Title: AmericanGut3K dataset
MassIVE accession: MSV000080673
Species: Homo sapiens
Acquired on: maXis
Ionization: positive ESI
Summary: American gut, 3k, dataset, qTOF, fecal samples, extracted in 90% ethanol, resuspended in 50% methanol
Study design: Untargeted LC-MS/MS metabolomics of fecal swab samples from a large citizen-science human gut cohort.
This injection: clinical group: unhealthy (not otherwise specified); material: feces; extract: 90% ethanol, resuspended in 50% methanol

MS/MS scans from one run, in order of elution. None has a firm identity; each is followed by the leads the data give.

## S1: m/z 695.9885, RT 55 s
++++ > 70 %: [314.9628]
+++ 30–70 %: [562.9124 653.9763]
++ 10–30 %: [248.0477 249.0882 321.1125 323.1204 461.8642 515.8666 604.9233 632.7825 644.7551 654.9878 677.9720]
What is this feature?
Losses from the precursor: C2H2O to 653.9763, C3H9NO2 to 604.9233. No formula scored well. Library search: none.

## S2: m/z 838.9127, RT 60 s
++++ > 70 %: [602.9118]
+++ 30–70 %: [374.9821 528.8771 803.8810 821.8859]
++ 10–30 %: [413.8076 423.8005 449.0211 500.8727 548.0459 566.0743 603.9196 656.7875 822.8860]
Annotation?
Losses from the precursor: NH3 to 821.8859, H2O + NH3 to 803.8810. No formula scored well. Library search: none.

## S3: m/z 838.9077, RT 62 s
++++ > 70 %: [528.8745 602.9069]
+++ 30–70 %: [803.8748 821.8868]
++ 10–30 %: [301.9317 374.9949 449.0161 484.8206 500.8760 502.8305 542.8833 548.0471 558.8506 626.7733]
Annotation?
Losses from the precursor: NH3 to 821.8868, H2O + NH3 to 803.8748. No formula scored well. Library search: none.

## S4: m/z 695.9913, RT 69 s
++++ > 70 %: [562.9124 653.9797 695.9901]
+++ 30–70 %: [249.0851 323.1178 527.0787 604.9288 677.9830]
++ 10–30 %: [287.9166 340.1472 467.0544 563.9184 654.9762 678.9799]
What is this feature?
Losses from the precursor: H2O to 677.9830, C2H2O to 653.9797, C3H9NO2 to 604.9288. No formula scored well. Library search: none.

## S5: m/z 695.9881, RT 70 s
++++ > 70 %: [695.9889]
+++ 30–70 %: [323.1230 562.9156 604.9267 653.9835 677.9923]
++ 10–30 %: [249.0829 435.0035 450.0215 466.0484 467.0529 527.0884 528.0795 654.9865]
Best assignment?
Losses from the precursor: C2H2O to 653.9835, C3H9NO2 to 604.9267. No formula scored well. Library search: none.

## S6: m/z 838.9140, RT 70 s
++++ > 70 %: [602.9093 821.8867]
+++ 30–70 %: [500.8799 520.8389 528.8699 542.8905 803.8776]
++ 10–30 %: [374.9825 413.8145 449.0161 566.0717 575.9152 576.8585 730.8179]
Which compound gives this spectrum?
Losses from the precursor: NH3 to 821.8867, H2O + NH3 to 803.8776. No formula scored well. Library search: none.

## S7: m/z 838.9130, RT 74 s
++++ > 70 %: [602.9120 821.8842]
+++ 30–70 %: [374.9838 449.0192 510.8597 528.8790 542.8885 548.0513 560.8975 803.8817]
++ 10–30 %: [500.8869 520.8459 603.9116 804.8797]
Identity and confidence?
Losses from the precursor: NH3 to 821.8842, H2O + NH3 to 803.8817. No formula scored well. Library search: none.

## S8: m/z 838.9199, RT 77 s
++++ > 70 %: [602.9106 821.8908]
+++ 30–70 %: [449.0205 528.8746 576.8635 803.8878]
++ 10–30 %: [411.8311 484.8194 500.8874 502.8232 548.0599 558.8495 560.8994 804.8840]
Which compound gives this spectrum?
Losses from the precursor: NH3 to 821.8908, H2O + NH3 to 803.8878. No formula scored well. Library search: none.

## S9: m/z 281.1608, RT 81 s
++++ > 70 %: [150.0902 [C9H12NO+]]
+++ 30–70 %: [195.1114 [C10H15N2O2+ loss of C3H6N2O]]
++ 10–30 %: [178.0860 [C10H12NO2+] 179.0873 192.1079 196.1136 281.1642]
+ ≤ 10 %: [106.0523 107.0695 [C4H11O3+] 132.0824 148.0742 203.0769 220.1000 245.2213]
Identity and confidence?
Ion C13H21N4O3+, likely [M+H]+ of C13H20N4O3; structure open. Likely class: Carboxylic acids and derivatives. This scan alone may not settle the call. Confidence 0.80.

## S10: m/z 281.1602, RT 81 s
++++ > 70 %: [195.1105 [C10H15N2O2+ loss of C3H6N2O]]
+++ 30–70 %: [150.0901 [C9H12NO+] 178.0849 [C10H12NO2+]]
++ 10–30 %: [106.0645 [C7H8N+] 107.0663 132.0834 196.1169 281.1611 [precursor]]
+ ≤ 10 %: [151.0864 [C8H11N2O+] 175.0867 [C10H11N2O+] 192.1103 193.0945 194.0941 220.1064 [C11H14N3O2+ loss of C2H7NO]]
What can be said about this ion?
Ion C13H21N4O3+, likely [M+H]+ of C13H20N4O3; structure open. Confidence 0.84.

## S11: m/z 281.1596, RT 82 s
++++ > 70 %: [195.1102 [C10H15N2O2+ loss of C3H6N2O]]
+++ 30–70 %: [150.0897]
++ 10–30 %: [106.0657 [C7H8N+] 148.0777 178.0852 [C10H12NO2+] 196.1126 220.1106 281.1616 [precursor]]
+ ≤ 10 %: [91.0540 [C7H7+] 175.0864 [C10H11N2O+] 177.0791 192.1116 [C10H14N3O+ loss of C3H7NO2] 221.1031 [C10H13N4O2+ loss of C3H8O] 263.1614]
Annotation?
Ion C13H21N4O3+, likely [M+H]+ of C13H20N4O3; structure open. Likely class: Carboxylic acids and derivatives. Confidence 0.85.

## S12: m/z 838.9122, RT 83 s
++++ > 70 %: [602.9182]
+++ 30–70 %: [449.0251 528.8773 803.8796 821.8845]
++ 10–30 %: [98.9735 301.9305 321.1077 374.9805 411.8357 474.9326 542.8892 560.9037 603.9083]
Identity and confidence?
Losses from the precursor: NH3 to 821.8845, H2O + NH3 to 803.8796. No formula scored well. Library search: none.

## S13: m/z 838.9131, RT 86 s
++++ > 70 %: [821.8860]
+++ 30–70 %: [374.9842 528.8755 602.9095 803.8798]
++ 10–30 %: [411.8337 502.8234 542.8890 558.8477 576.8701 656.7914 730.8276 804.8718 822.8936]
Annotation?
Losses from the precursor: NH3 to 821.8860, H2O + NH3 to 803.8798. No formula scored well. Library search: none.

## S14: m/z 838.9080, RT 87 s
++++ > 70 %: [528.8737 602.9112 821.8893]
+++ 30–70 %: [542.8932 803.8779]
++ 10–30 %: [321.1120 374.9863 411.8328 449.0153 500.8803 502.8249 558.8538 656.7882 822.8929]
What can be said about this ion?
Losses from the precursor: NH3 to 821.8893, H2O + NH3 to 803.8779. No formula scored well. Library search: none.

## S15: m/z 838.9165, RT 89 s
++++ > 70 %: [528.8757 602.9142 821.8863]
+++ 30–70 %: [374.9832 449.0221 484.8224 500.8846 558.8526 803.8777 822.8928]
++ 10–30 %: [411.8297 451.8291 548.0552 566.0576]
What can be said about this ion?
Losses from the precursor: NH3 to 821.8863, H2O + NH3 to 803.8777. No formula scored well. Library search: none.

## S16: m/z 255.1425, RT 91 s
++++ > 70 %: [238.1179 [C11H16N3O3+ loss of NH3]]
++ 10–30 %: [167.1179 [C9H15N2O+ loss of C2H4N2O2] 195.1105 [C10H15N2O2+ loss of CH4N2O] 196.1207 239.1190]
+ ≤ 10 %: [125.0650 213.9179 239.1526 244.0505]
Which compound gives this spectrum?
The ion is C11H19N4O3+. This scan alone may not settle the call. Confidence 0.91.
Structure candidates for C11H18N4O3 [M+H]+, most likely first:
18% NC(=O)NCCCC1NC(=O)C2CCCN2C1=O (in silico)
82% none of these

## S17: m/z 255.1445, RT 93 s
++++ > 70 %: [238.1177 [C11H16N3O3+ loss of NH3]]
+++ 30–70 %: [195.1112 [C10H15N2O2+ loss of CH4N2O]]
++ 10–30 %: [167.1194 [C9H15N2O+ loss of C2H4N2O2] 238.0791 255.1464 [precursor]]
+ ≤ 10 %: [125.0661 133.0650 154.0692 196.1178 210.1213 [C10H16N3O2+ loss of CH3NO] 237.2222 239.1151 [C10H15N4O3+ loss of CH4] 239.1463]
What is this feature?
Ion C11H19N4O3+, likely [M+H]+ of C11H18N4O3; structure open. This scan alone may not settle the call. Confidence 0.73.
Structure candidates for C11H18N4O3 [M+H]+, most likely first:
20% NC(=O)NCCCC1NC(=O)C2CCCN2C1=O (in silico)
80% none of these

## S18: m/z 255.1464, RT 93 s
++++ > 70 %: [238.1175 [C11H16N3O3+ loss of NH3]]
+++ 30–70 %: [195.1121 [C10H15N2O2+ loss of CH4N2O]]
++ 10–30 %: [167.1177 [C9H15N2O+ loss of C2H4N2O2] 196.1155 239.1480]
+ ≤ 10 %: [125.0707 [C6H9N2O+] 167.0895 168.1190 192.9622 197.1335 210.1235 [C10H16N3O2+ loss of CH3NO] 238.0046 239.1233]
What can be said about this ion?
Ion C11H19N4O3+, likely [M+H]+ of C11H18N4O3; structure open. This scan alone may not settle the call. Confidence 0.72.
Structure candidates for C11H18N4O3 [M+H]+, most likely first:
20% NC(=O)NCCCC1NC(=O)C2CCCN2C1=O (in silico)
80% none of these

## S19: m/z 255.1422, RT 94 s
++++ > 70 %: [195.1112 [C10H15N2O2+ loss of CH4N2O] 238.1191 [C11H16N3O3+ loss of NH3]]
++ 10–30 %: [125.0693 [C6H9N2O+] 167.1206 239.1178]
+ ≤ 10 %: [126.0554 [C6H8NO2+] 194.0973 196.1133 197.1212 235.7698 237.9549 255.1419 [precursor]]
What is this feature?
Ion C11H19N4O3+, likely [M+H]+ of C11H18N4O3; structure open. Confidence 0.78.
Structure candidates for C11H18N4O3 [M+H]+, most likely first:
22% NC(=O)NCCCC1NC(=O)C2CCCN2C1=O (in silico)
78% none of these

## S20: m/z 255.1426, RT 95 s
++++ > 70 %: [195.1108 [C10H15N2O2+ loss of CH4N2O] 238.1173 [C11H16N3O3+ loss of NH3]]
++ 10–30 %: [125.0725 167.1186 [C9H15N2O+ loss of C2H4N2O2] 196.1152 239.1223]
+ ≤ 10 %: [84.0789 98.0549 100.0751 [C5H10NO+] 114.0735 130.0455 133.0931 150.0853]
Which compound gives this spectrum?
Ion C11H19N4O3+, likely [M+H]+ of C11H18N4O3; structure open. Confidence 0.77.
Structure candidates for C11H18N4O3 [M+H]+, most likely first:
22% NC(=O)NCCCC1NC(=O)C2CCCN2C1=O (in silico)
78% none of these

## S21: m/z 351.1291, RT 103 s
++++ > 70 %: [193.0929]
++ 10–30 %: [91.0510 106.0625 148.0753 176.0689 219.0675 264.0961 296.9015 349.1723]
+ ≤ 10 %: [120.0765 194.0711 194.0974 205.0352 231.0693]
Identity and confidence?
Ranked ion formulas (unconfirmed): C15H19N4O6+ (85% of fragment height). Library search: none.

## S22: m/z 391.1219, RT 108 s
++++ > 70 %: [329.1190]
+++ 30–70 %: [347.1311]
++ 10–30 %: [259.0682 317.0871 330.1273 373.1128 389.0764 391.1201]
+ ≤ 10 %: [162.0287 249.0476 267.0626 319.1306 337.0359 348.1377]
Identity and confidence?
Losses from the precursor: H2O to 373.1128, CO2 to 347.1311. Ranked ion formulas (unconfirmed): C17H19N4O7+ (74% of fragment height). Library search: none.

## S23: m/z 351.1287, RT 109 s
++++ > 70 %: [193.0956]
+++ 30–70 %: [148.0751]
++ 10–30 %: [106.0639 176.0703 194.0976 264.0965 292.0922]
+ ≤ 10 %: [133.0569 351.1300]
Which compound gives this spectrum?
Ranked ion formulas (unconfirmed): C15H19N4O6+ (87% of fragment height). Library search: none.

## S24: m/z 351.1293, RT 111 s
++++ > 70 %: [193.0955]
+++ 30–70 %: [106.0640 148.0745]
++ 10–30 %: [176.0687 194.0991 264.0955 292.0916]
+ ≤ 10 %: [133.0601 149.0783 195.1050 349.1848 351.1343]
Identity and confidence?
Ranked ion formulas (unconfirmed): C15H19N4O6+ (89% of fragment height). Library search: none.

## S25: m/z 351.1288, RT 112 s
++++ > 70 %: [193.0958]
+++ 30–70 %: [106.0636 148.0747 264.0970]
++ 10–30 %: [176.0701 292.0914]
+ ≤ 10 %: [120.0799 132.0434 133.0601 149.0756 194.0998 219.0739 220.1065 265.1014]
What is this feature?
Ranked ion formulas (unconfirmed): C15H19N4O6+ (87% of fragment height). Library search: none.

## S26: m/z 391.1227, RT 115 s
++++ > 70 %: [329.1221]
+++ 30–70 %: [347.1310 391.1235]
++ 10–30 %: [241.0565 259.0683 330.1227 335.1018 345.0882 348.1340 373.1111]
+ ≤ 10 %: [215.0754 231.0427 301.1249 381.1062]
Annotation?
Losses from the precursor: H2O to 373.1111, CO2 to 347.1310. Ranked ion formulas (unconfirmed): C17H19N4O7+ (77% of fragment height). The first would be C17H18N4O7 as [M+H]+. Assuming C17H19N4O7+: main product ions: 373.1111 C17H17N4O6+, 347.1310 C16H19N4O5+, 329.1221 C16H17N4O4+, 241.0565 C8H9N4O5+, 215.0754 C7H11N4O4+. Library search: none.

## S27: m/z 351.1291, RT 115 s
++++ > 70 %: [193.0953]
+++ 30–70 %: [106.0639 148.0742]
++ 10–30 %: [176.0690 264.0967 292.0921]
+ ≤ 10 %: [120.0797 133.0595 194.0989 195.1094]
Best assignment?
Ranked ion formulas (unconfirmed): C15H19N4O6+ (93% of fragment height). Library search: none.

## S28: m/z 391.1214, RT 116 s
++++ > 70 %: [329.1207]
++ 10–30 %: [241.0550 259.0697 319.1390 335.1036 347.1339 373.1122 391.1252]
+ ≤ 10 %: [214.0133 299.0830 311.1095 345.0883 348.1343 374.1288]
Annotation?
Losses from the precursor: H2O to 373.1122, CO2 to 347.1339. Ranked ion formulas (unconfirmed): C19H21FN2O4P+ (89% of fragment height). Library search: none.

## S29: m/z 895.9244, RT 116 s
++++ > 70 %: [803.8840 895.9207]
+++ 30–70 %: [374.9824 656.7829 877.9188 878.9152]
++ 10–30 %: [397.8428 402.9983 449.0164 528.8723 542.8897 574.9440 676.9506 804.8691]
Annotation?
Losses from the precursor: H2O to 877.9188, C3H9NO2 to 804.8691. No formula scored well. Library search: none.
